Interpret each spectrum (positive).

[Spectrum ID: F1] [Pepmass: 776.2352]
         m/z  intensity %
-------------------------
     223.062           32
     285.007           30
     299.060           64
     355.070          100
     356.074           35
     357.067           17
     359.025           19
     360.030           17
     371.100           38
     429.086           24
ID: Reads as siloxane background ion. RT = 9.8 min

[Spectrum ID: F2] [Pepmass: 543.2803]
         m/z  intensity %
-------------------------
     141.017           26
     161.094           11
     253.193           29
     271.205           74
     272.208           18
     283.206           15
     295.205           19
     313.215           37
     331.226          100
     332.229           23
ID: Tentatively Cortolone-3-glucuronide, CC12CC(OC3OC(C(=O)O)C(O)C(O)C3O)CCC1CCC1C2C(=O)CC2(C)C1CCC2(O)C(O)CO or a related isomer (C27H42O11, [M+H]+). Class: Steroids and steroid derivatives. RT = 3.9 min.
Fragment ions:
m/z 141.017 C6H5O4+
m/z 161.094 C11H13O+
m/z 253.193 C19H25+
m/z 271.205 C19H27O+
m/z 283.206 C20H27O+
m/z 295.205 C21H27O+
m/z 313.215 C21H29O2+
m/z 331.226 C21H31O3+
Candidates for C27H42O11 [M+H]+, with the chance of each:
CC12CCC(OC3OC(C(=O)O)C(O)C(O)C3O)CC1CCC1C2C(=O)CC2(C)C1CCC2(O)C(O)CO (23%)
Cortolone-3-glucuronide, CC12CC(OC3OC(C(=O)O)C(O)C(O)C3O)CCC1CCC1C2C(=O)CC2(C)C1CCC2(O)C(O)CO (13%)
CC12CCC(O)CC1CCC1C2C(O)CC2(C)C1CCC2(O)C(=O)COC1OC(C(=O)O)C(O)C(O)C1O (5%)
none of these (59%)

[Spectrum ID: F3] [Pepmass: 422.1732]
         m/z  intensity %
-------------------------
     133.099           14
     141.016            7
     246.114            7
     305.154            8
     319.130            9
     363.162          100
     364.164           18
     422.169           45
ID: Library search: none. Formula candidates: C20H28N3O5S+ (100% of fragment height). RT = 2.8 min

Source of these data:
Source: Homo sapiens
Instrument: maXis
Sample: treatment: storage in freezer for 3 months; material: urine
Title: Urine Storage Study 5.16.22
MassIVE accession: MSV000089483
